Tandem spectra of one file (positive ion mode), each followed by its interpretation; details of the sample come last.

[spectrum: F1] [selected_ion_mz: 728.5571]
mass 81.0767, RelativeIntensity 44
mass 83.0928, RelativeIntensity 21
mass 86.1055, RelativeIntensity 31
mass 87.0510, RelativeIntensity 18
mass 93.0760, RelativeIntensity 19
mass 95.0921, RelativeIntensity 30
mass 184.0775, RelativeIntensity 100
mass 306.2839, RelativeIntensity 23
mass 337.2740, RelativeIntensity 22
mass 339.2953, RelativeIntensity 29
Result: Best ion formula, uncertain: C41H79NO7P+. Some main peaks are unassigned, so the spectrum may be mixed. Elutes at 8.5 min.

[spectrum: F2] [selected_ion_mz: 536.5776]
mass 88.0847, RelativeIntensity 5
mass 95.0927, RelativeIntensity 4
mass 102.0998, RelativeIntensity 10
mass 256.2647, RelativeIntensity 4, id C16H34NO+
mass 282.2794, RelativeIntensity 14, id C18H36NO+
mass 284.2987, RelativeIntensity 33, id C18H38NO+
mass 285.3043, RelativeIntensity 4
mass 299.3040, RelativeIntensity 3
mass 534.5612, RelativeIntensity 25
mass 536.5762, RelativeIntensity 100, id precursor
Result: C36H74NO+; most likely C36H73NO as [M+H]+. No structure assigned. Elutes at 8.4 min.
Possible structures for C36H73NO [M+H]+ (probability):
  N-octadecyloctadecanamide, CCCCCCCCCCCCCCCCCCNC(=O)CCCCCCCCCCCCCCCCC (38%)
  16-methyl-N-(16-methylheptadecyl)heptadecanamide, CC(C)CCCCCCCCCCCCCCCNC(=O)CCCCCCCCCCCCCCC(C)C (16%)
  not listed (46%)

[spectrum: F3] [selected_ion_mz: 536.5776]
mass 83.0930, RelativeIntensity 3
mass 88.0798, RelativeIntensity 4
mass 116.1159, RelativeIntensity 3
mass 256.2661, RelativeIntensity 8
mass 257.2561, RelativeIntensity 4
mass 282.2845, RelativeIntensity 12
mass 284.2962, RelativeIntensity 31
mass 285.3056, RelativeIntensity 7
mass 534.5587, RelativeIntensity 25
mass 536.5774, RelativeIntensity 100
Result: C36H74NO+; most likely C36H73NO as [M+H]+. No structure assigned. Elutes at 8.4 min.

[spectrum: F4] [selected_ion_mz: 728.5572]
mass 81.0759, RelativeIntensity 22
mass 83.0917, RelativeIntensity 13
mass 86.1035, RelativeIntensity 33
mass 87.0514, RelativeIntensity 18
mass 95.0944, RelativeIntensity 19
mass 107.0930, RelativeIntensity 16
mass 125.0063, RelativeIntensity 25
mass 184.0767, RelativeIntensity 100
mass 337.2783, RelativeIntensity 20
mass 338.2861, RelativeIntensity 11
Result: C41H79NO7P+; most likely C41H78NO7P as [M+H]+. No structure assigned. Elutes at 8.3 min.

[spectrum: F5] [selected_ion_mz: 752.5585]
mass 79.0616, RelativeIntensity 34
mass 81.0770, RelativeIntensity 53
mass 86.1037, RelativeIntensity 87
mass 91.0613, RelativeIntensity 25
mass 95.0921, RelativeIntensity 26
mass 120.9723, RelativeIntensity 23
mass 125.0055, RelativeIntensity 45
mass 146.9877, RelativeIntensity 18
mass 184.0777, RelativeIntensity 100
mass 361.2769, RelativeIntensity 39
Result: Best ion formula, uncertain: C43H79NO7P+. Elutes at 8.6 min.

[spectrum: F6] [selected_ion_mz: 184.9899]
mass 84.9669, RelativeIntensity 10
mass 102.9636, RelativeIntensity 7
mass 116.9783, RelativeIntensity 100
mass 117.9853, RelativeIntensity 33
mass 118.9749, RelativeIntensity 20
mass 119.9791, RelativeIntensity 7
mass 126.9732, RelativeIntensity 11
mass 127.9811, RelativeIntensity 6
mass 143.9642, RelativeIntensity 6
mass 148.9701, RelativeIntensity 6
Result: Likely inorganic or metal-containing ion. Elutes at 8.9 min.

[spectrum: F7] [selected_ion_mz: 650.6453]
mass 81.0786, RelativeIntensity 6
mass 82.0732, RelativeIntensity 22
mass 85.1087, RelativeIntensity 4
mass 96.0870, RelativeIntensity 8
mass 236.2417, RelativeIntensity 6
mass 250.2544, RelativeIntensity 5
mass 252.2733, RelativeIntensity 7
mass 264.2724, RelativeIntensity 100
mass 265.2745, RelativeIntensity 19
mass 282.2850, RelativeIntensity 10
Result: Composition C42H84NO3+; not identified further. Some main peaks are unassigned, so the spectrum may be mixed. Elutes at 8.3 min.

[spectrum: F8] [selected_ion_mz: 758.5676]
mass 86.1036, RelativeIntensity 24
mass 87.1070, RelativeIntensity 2
mass 98.9901, RelativeIntensity 1
mass 104.1135, RelativeIntensity 2
mass 125.0057, RelativeIntensity 17
mass 146.9870, RelativeIntensity 3
mass 184.0775, RelativeIntensity 100, id C12H10NO+
mass 185.0803, RelativeIntensity 5
mass 756.5522, RelativeIntensity 1
Result: Probably PC 34:2, C42H80NO8P, as [M+H]+. Elutes at 8.9 min.

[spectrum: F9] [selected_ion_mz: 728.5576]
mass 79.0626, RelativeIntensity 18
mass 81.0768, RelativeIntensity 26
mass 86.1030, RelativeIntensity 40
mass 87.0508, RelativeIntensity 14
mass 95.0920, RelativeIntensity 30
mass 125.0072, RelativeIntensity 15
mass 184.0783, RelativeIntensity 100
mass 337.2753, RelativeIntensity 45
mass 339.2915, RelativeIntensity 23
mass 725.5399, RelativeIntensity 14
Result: Best ion formula, uncertain: C41H79NO7P+. Some main peaks are unassigned, so the spectrum may be mixed. Elutes at 8.5 min.

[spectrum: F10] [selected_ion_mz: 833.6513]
mass 85.1085, RelativeIntensity 13
mass 86.1039, RelativeIntensity 77
mass 95.0949, RelativeIntensity 13
mass 125.0054, RelativeIntensity 20
mass 146.9869, RelativeIntensity 76
mass 184.0781, RelativeIntensity 100, id C12H10NO+
mass 650.5836, RelativeIntensity 34
mass 651.5803, RelativeIntensity 13
mass 774.5823, RelativeIntensity 36, id C44H82NNaO6P+
mass 833.6545, RelativeIntensity 29, id precursor
Result: Best ion formula, uncertain: C47H91N2NaO6P+. Elutes at 8.6 min.

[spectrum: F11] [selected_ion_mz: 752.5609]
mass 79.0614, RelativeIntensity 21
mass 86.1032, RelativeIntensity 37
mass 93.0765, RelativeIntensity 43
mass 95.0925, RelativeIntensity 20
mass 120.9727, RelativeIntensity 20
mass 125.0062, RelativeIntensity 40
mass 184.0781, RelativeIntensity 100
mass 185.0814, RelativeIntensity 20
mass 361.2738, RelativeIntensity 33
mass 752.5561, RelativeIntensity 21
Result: C43H79NO7P+; most likely C43H78NO7P as [M+H]+. No structure assigned. Elutes at 8.4 min.

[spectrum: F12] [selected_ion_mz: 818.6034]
mass 86.1039, RelativeIntensity 19
mass 104.1151, RelativeIntensity 2
mass 125.0051, RelativeIntensity 10
mass 146.9872, RelativeIntensity 8
mass 184.0775, RelativeIntensity 100, id C12H10NO+
mass 185.0805, RelativeIntensity 9
mass 186.0812, RelativeIntensity 2
mass 759.5313, RelativeIntensity 4, id C45H76O7P+
mass 760.5328, RelativeIntensity 3
mass 818.6040, RelativeIntensity 6, id precursor
Result: C48H85NO7P+; most likely C48H84NO7P as [M+H]+. No structure assigned. Class: Glycerophospholipids. Elutes at 8.8 min.

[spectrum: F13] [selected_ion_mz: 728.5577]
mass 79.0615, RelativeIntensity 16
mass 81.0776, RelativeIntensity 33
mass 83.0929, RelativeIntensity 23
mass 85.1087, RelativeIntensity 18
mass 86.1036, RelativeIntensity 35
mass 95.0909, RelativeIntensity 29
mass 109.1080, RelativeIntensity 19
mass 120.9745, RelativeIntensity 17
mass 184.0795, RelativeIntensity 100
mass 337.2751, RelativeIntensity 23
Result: Best ion formula, uncertain: C41H79NO7P+. Some main peaks are unassigned, so the spectrum may be mixed. Elutes at 8.4 min.

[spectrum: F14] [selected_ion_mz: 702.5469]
mass 81.0770, RelativeIntensity 12
mass 83.0913, RelativeIntensity 7
mass 86.1027, RelativeIntensity 29
mass 121.1049, RelativeIntensity 7
mass 125.0074, RelativeIntensity 34
mass 184.0782, RelativeIntensity 100, id C12H10NO+
mass 264.2698, RelativeIntensity 9, id C18H34N+
mass 266.2879, RelativeIntensity 11, id C18H36N+
mass 339.2910, RelativeIntensity 26, id C21H39O3+
mass 700.6581, RelativeIntensity 35
Result: C39H77NO7P+; most likely C39H76NO7P as [M+H]+. No structure assigned. Class: Glycerophospholipids. This scan alone may not settle the call. Elutes at 8.6 min.

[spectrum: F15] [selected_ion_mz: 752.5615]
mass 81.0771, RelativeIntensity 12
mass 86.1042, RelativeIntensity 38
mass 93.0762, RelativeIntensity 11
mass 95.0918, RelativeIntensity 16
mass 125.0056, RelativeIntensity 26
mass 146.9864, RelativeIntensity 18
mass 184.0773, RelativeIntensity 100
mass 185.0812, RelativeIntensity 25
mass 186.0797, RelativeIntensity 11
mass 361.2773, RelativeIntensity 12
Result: C43H79NO7P+; most likely C43H78NO7P as [M+H]+. No structure assigned. Elutes at 8.8 min.

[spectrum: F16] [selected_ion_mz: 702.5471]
mass 81.0768, RelativeIntensity 6
mass 83.0953, RelativeIntensity 6
mass 86.1032, RelativeIntensity 16
mass 95.0913, RelativeIntensity 4
mass 104.1113, RelativeIntensity 5
mass 125.0065, RelativeIntensity 23
mass 184.0775, RelativeIntensity 100, id C12H10NO+
mass 264.2722, RelativeIntensity 5, id C18H34N+
mass 339.2906, RelativeIntensity 12, id C21H39O3+
mass 700.6566, RelativeIntensity 13
Result: C39H77NO7P+; most likely C39H76NO7P as [M+H]+. No structure assigned. Class: Glycerophospholipids. Elutes at 8.7 min.

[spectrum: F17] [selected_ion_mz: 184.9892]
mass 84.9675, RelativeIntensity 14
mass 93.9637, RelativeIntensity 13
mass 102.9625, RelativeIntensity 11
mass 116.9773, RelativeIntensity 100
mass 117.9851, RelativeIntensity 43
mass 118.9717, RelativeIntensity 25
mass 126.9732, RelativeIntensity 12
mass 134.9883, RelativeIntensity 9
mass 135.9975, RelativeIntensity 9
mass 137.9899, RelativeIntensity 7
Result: Likely inorganic or metal-containing ion. Elutes at 8.9 min.

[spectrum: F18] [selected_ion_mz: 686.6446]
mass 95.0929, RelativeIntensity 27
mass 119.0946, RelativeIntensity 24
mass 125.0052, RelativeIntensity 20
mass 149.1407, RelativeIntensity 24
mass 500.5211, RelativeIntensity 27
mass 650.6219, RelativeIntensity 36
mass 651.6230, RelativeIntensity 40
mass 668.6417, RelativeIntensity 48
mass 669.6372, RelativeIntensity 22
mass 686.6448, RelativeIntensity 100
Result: Best ion formula, uncertain: C45H84NO3+. Elutes at 8.3 min.

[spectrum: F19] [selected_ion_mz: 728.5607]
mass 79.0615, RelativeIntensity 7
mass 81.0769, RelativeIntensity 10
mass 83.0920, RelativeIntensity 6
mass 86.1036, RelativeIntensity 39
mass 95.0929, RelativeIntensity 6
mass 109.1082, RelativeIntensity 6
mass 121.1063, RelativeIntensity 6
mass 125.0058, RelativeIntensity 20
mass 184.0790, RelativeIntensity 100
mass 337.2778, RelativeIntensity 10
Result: Best ion formula, uncertain: C41H79NO7P+. Some main peaks are unassigned, so the spectrum may be mixed. Elutes at 8.8 min.

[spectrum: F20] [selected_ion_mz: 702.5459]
mass 79.0620, RelativeIntensity 4
mass 86.1040, RelativeIntensity 29
mass 87.1078, RelativeIntensity 4
mass 95.0910, RelativeIntensity 4
mass 98.9917, RelativeIntensity 4
mass 125.0055, RelativeIntensity 23
mass 184.0780, RelativeIntensity 100, id C12H10NO+
mass 185.0818, RelativeIntensity 6
mass 339.2930, RelativeIntensity 7, id C21H39O3+
mass 700.6522, RelativeIntensity 4
Result: C39H76NO9+; most likely C39H75NO9 as [M+H]+. No structure assigned. Elutes at 8.8 min.

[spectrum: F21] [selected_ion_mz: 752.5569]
mass 81.0760, RelativeIntensity 10
mass 86.1034, RelativeIntensity 39
mass 93.0766, RelativeIntensity 7
mass 95.0927, RelativeIntensity 8
mass 125.0066, RelativeIntensity 23
mass 146.9874, RelativeIntensity 11
mass 184.0773, RelativeIntensity 100, id C12H10NO+
mass 185.0812, RelativeIntensity 20
mass 186.0808, RelativeIntensity 10
mass 361.2749, RelativeIntensity 9, id C23H37O3+
Result: Best ion formula, uncertain: C43H79NO7P+. Elutes at 8.9 min.

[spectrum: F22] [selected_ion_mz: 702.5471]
mass 81.0784, RelativeIntensity 3
mass 83.0948, RelativeIntensity 5
mass 86.1037, RelativeIntensity 24
mass 95.0932, RelativeIntensity 4
mass 98.9913, RelativeIntensity 3
mass 125.0051, RelativeIntensity 18
mass 184.0775, RelativeIntensity 100, id C12H10NO+
mass 185.0836, RelativeIntensity 6
mass 339.2945, RelativeIntensity 6
mass 700.6654, RelativeIntensity 5
Result: C39H76NO9+; most likely C39H75NO9 as [M+H]+. No structure assigned. Elutes at 8.8 min.

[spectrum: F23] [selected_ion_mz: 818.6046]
mass 81.0772, RelativeIntensity 3
mass 83.0938, RelativeIntensity 3
mass 86.1033, RelativeIntensity 31
mass 125.0055, RelativeIntensity 19
mass 146.9866, RelativeIntensity 14
mass 184.0775, RelativeIntensity 100, id C12H10NO+
mass 185.0813, RelativeIntensity 8
mass 186.0811, RelativeIntensity 3
mass 759.5229, RelativeIntensity 8
mass 760.5350, RelativeIntensity 4, id C44H75NO7P+
Result: C48H85NO7P+; most likely C48H84NO7P as [M+H]+. No structure assigned. Class: Glycerophospholipids. Elutes at 8.7 min.

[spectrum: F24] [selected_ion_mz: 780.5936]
mass 81.0776, RelativeIntensity 13
mass 85.1091, RelativeIntensity 7
mass 86.1038, RelativeIntensity 54
mass 91.0608, RelativeIntensity 9
mass 93.0773, RelativeIntensity 8
mass 95.0921, RelativeIntensity 8
mass 125.0059, RelativeIntensity 18
mass 146.9873, RelativeIntensity 27
mass 184.0778, RelativeIntensity 100, id C12H10NO+
mass 389.3089, RelativeIntensity 7, id C25H41O3+
Result: Best ion formula, uncertain: C45H83NO7P+. Elutes at 8.7 min.

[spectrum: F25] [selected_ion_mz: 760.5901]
mass 86.1037, RelativeIntensity 22
mass 95.0913, RelativeIntensity 2
mass 98.9901, RelativeIntensity 2
mass 120.9700, RelativeIntensity 2
mass 125.0054, RelativeIntensity 16
mass 146.9876, RelativeIntensity 2
mass 166.0692, RelativeIntensity 2
mass 184.0775, RelativeIntensity 100, id C12H10NO+
mass 185.0813, RelativeIntensity 6
mass 573.4882, RelativeIntensity 2
Result: C42H83NO8P+; most likely C42H82NO8P as [M+H]+. No structure assigned. Class: Glycerophospholipids. This scan alone may not settle the call. Elutes at 8.5 min.

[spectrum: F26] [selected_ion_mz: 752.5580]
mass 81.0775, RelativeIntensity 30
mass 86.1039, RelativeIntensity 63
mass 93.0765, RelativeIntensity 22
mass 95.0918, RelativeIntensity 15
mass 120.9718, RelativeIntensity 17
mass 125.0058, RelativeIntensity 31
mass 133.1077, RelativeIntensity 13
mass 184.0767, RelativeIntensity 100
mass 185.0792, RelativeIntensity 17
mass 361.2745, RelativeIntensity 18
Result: C43H79NO7P+; most likely C43H78NO7P as [M+H]+. No structure assigned. Elutes at 8.6 min.

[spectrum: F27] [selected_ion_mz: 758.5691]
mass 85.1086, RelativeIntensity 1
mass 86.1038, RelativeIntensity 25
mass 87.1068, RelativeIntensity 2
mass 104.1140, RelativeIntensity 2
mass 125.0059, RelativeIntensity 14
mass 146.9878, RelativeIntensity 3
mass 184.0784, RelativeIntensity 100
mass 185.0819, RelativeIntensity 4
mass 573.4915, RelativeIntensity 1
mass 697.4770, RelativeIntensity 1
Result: Composition C42H81NO8P+; not identified further. This scan alone may not settle the call. Some main peaks are unassigned, so the spectrum may be mixed. Elutes at 8.8 min.

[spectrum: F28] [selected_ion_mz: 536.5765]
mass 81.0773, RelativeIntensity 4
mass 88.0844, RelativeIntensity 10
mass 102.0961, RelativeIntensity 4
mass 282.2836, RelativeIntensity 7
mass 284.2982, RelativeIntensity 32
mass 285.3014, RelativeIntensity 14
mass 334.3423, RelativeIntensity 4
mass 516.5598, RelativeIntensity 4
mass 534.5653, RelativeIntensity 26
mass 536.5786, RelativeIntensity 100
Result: C36H74NO+; most likely C36H73NO as [M+H]+. No structure assigned. Elutes at 8.3 min.

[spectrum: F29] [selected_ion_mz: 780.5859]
mass 81.0767, RelativeIntensity 4
mass 86.1037, RelativeIntensity 46
mass 95.0920, RelativeIntensity 5
mass 125.0055, RelativeIntensity 19
mass 146.9866, RelativeIntensity 18
mass 184.0779, RelativeIntensity 100, id C12H10NO+
mass 185.0806, RelativeIntensity 4
mass 389.3054, RelativeIntensity 3
mass 599.5022, RelativeIntensity 3
mass 725.5128, RelativeIntensity 3
Result: Best ion formula, uncertain: C45H83NO7P+. Elutes at 8.8 min.

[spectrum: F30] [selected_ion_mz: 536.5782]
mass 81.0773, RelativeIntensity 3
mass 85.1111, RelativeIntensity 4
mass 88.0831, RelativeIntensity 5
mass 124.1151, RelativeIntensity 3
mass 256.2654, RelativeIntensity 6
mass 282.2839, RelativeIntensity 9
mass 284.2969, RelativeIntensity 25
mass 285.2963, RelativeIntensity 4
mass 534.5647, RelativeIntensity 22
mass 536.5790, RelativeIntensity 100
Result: Best ion formula, uncertain: C36H74NO+. This scan alone may not settle the call. Elutes at 8.4 min.

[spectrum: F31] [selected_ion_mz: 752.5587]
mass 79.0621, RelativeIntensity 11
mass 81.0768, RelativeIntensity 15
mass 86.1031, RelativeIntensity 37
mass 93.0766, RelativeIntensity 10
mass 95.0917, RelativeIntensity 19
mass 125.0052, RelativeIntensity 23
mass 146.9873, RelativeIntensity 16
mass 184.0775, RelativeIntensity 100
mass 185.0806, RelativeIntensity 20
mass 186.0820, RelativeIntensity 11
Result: Best ion formula, uncertain: C43H79NO7P+. Elutes at 8.8 min.

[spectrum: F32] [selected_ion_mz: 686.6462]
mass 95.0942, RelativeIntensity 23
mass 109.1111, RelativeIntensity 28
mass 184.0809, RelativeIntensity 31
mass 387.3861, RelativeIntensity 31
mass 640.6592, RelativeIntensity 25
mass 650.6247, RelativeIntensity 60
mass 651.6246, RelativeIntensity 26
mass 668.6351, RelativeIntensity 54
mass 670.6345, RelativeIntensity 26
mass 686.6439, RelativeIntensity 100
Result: Best ion formula, uncertain: C45H84NO3+. Elutes at 8.3 min.

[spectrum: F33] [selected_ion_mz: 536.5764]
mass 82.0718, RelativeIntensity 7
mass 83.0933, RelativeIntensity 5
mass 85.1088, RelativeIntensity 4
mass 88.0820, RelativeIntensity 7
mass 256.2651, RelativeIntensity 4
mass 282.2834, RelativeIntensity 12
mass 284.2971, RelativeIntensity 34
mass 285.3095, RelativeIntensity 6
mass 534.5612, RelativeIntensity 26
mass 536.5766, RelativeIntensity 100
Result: Best ion formula, uncertain: C36H74NO+. Elutes at 8.4 min.

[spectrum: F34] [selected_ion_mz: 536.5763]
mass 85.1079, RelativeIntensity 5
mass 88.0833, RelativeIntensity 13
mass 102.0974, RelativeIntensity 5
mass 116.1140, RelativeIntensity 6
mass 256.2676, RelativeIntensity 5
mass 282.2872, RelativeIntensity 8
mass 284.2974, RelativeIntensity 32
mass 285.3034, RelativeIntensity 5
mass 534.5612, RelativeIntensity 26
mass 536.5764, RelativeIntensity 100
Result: Best ion formula, uncertain: C36H74NO+. Elutes at 8.3 min.

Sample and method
Organism or sample type: Mus musculus
MS platform: impact
Preparation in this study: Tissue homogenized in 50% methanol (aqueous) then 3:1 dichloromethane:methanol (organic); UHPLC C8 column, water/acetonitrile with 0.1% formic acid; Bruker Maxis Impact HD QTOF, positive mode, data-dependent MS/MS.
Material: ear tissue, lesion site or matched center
Treatment: Leishmania major infection
Time: 8 weeks post-infection
Extract: organic (dichloromethane:methanol 3:1)
Project: Leishmania major ear infection Apr 2017
Keywords: cutaneous leishmaniasis, ear
